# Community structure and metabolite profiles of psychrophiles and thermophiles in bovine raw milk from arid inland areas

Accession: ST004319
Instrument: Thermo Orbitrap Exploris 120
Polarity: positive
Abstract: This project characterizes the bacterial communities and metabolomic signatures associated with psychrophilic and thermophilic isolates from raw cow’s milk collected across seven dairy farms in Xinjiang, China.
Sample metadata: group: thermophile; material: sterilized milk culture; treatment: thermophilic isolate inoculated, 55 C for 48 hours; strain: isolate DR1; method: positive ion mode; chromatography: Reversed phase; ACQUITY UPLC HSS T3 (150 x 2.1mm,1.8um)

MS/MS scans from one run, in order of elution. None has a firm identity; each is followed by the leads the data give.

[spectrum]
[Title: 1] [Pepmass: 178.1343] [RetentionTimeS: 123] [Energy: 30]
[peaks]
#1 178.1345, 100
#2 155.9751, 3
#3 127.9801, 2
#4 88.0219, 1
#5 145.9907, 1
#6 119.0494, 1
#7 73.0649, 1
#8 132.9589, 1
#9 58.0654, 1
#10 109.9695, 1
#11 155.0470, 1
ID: Low-mass fragments fit 58.0654 C3H8N+. No formula scored well. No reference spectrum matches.

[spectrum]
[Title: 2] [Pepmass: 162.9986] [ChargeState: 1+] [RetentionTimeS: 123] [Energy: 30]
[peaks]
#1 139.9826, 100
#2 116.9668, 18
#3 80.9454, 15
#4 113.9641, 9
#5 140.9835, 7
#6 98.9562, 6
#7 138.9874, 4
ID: Likely inorganic or metal-containing ion. Confidence 0.80.

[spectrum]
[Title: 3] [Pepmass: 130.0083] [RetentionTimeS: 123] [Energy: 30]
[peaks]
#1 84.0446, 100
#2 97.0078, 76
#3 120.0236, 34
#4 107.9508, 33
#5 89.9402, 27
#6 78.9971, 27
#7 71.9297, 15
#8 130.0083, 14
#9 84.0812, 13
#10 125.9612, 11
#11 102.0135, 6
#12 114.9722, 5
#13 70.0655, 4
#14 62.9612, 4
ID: Likely aluminium adduct ion: AlC3H5NO3+. Confidence 0.52. The spectrum may be mixed.
